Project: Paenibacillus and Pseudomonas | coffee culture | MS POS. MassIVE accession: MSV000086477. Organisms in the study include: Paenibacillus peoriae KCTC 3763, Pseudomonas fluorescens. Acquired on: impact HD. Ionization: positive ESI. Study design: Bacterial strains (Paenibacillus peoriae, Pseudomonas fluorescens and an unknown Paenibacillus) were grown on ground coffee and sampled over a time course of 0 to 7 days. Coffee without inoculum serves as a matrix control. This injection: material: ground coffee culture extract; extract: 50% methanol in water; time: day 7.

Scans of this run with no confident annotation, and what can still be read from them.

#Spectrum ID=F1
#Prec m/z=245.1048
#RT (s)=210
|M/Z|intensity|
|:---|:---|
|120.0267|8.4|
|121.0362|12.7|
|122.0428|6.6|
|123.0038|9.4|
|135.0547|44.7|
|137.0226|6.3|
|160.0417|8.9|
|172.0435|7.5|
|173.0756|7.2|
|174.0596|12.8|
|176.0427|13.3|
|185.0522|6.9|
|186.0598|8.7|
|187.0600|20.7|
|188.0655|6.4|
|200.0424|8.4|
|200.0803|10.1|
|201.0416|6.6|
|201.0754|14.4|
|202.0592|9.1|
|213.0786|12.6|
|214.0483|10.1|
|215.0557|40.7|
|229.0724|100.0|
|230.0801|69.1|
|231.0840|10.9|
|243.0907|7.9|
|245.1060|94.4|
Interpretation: Losses from the precursor: CH4O to 213.0786. Candidate ion formulas, none certain: C12H13N4O2+ 0.22.

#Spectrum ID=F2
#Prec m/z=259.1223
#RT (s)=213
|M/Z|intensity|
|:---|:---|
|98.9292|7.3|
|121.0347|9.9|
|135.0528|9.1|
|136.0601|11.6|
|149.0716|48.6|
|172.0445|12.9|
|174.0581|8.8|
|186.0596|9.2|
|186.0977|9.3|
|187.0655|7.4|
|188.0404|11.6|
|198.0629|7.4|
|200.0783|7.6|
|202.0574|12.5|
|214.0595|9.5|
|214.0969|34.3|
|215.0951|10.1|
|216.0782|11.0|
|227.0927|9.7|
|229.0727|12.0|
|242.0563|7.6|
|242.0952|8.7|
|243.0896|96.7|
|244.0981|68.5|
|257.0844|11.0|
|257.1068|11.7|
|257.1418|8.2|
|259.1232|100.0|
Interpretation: Ion formula probably C18H15N2+.

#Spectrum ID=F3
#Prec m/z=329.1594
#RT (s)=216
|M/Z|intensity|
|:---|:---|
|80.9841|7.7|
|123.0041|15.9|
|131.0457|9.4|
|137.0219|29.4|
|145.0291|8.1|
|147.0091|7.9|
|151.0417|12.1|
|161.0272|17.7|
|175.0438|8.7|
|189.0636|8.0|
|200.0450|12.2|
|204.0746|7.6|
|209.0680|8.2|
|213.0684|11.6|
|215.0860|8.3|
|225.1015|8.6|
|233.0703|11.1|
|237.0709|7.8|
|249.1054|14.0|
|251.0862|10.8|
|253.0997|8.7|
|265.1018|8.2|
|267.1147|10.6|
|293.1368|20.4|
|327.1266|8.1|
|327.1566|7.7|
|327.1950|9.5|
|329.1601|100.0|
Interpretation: Losses from the precursor: 2 H2O to 293.1368.

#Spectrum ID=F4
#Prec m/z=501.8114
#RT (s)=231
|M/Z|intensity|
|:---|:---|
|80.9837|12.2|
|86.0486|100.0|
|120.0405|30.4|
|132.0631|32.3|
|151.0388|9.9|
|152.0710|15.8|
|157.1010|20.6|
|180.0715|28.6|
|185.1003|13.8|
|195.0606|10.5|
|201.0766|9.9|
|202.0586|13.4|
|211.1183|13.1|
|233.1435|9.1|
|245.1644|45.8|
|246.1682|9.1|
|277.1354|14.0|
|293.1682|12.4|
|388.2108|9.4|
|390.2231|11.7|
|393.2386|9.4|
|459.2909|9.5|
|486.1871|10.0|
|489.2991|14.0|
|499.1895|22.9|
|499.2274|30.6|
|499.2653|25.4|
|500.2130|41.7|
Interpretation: Low-mass fragments fit 157.1010 C12H13+, 152.0710 C8H10NO2+.

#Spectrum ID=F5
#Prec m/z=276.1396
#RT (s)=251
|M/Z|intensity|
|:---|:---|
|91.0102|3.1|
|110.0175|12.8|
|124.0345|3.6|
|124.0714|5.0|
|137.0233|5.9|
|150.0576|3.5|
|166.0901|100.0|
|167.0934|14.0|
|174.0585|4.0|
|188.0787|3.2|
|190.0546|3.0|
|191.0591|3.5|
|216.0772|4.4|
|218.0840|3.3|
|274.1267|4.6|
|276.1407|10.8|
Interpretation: Candidate ion formulas, none certain: C11H22N3O3S+ 0.10.

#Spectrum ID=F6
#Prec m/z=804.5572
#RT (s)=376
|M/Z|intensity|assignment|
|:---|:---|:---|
|86.0478|9.8||
|95.0396|3.9||
|146.9466|100.0||
|147.9498|5.5||
|164.9585|8.8|C3H2O6P+|
|195.0572|4.6||
|465.2377|7.4||
|519.2505|3.5||
|599.5042|28.4||
|600.5087|14.0||
|601.5075|4.5||
|621.4833|71.3||
|622.4896|35.3||
|623.4828|8.1||
|624.4951|3.8||
|625.5101|3.4||
|745.4792|77.3|C41H71NaO8P+|
|746.4831|28.8||
|747.4976|9.2|C41H73NaO8P+|
|748.5073|3.9||
|749.5212|9.3||
|802.2901|3.6||
|802.4642|3.9||
|804.5569|98.3|C44H80NNaO8P+ precursor|
Interpretation: Ion formula probably C44H80NNaO8P+. Likely class: Glycerophospholipids. Estimated probability 0.82.

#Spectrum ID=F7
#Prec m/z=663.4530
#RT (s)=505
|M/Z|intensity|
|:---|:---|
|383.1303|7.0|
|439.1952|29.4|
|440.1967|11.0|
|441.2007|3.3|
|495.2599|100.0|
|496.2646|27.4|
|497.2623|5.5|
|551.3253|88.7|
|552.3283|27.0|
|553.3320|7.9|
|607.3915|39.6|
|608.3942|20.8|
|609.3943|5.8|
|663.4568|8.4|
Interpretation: Ion formula probably C42H64O4P+. Another ion of the same compound would help confirm this. Much of the strong signal is not assigned to this ion.

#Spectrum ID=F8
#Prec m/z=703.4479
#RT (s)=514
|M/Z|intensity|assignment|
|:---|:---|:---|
|439.1993|8.7|C24H33NaO4P+|
|495.2622|65.9|C28H41NaO4P+|
|496.2644|4.7||
|519.2501|4.3||
|551.3255|100.0||
|552.3272|9.9||
|607.3918|76.8||
|608.4048|11.9||
|615.4896|3.6||
|616.5064|5.0||
|663.4562|65.2|C42H64O4P+|
|664.4603|4.9||
|701.4184|75.1||
|701.4951|4.1||
Interpretation: Ion formula probably C42H65NaO5P+. Estimated probability 0.87.

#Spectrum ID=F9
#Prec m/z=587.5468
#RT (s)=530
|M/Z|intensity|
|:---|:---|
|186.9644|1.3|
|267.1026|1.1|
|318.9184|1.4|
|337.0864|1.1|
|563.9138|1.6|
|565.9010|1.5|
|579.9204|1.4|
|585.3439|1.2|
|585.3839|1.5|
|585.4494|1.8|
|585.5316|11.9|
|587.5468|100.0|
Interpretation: Likely inorganic or metal-containing ion. This scan alone may not settle the call. Estimated probability 0.76.

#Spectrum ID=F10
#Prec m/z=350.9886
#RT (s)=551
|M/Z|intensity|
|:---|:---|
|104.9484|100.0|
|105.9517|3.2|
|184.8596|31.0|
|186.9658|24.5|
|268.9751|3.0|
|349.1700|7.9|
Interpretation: Likely inorganic or metal-containing ion. Estimated probability 0.80.

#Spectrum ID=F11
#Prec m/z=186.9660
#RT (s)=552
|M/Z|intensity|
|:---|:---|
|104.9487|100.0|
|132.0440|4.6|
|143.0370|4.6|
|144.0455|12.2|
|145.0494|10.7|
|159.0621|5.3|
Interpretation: Likely inorganic or metal-containing ion. This scan alone may not settle the call. Estimated probability 0.78.

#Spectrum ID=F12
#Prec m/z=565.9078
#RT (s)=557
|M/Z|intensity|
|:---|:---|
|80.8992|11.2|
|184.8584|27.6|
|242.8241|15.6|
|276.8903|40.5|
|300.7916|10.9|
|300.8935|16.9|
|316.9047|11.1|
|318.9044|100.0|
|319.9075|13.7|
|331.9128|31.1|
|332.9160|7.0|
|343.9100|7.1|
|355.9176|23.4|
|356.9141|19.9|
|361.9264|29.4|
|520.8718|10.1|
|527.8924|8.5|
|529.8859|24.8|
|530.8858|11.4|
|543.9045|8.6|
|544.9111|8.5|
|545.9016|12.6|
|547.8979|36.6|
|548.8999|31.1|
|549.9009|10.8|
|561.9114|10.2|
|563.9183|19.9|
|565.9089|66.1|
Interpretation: Likely inorganic or metal-containing ion. Estimated probability 0.80.

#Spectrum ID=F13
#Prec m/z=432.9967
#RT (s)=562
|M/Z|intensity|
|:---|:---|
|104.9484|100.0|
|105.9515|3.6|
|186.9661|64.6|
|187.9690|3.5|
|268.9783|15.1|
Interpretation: Likely inorganic or metal-containing ion. Estimated probability 0.80.

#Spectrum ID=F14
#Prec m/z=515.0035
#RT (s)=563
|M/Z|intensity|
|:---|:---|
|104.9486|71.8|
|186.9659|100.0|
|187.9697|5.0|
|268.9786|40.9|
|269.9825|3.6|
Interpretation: Likely inorganic or metal-containing ion. Estimated probability 0.80.

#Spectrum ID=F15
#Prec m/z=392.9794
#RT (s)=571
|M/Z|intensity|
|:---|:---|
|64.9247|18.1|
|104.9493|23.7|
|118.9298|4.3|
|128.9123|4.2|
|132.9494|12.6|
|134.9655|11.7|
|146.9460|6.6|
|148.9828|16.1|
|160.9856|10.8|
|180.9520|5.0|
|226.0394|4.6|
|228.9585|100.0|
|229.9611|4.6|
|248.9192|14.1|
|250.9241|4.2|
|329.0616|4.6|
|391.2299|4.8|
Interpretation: Likely inorganic or metal-containing ion. Estimated probability 0.80.

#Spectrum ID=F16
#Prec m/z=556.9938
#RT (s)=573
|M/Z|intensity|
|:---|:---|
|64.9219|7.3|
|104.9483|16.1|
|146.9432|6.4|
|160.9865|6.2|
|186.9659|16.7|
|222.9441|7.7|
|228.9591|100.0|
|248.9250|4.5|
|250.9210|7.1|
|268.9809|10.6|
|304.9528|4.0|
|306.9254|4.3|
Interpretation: Likely inorganic or metal-containing ion. Estimated probability 0.80.

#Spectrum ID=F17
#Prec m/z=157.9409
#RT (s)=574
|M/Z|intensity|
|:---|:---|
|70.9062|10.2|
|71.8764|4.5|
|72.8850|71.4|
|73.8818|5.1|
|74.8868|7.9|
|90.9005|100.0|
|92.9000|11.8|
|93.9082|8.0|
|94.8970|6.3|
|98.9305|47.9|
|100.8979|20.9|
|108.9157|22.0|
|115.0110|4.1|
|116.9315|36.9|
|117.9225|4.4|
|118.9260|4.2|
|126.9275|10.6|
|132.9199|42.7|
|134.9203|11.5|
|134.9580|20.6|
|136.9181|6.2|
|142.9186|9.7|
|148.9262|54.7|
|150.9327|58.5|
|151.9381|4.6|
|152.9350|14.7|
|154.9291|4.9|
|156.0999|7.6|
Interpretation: Likely inorganic or metal-containing ion. Estimated probability 0.80.

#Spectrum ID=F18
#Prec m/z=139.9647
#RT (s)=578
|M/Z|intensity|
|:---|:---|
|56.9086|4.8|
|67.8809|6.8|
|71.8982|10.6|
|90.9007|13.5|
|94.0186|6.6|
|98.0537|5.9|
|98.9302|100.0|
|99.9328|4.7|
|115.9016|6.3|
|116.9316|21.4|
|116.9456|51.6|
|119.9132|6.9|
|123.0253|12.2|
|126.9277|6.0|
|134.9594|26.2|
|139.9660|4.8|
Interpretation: Likely inorganic or metal-containing ion. Estimated probability 0.80.

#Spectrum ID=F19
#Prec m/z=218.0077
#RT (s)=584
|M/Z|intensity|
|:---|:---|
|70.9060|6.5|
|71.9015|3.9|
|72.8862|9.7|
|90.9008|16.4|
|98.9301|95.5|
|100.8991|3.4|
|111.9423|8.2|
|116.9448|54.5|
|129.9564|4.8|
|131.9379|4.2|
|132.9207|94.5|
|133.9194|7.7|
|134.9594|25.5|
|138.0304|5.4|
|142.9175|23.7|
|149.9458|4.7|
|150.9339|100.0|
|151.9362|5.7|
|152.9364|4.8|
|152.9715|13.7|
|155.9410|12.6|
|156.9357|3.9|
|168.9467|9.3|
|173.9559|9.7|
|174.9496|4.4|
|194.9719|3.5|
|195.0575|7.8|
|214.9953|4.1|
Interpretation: Likely inorganic or metal-containing ion. Estimated probability 0.80.
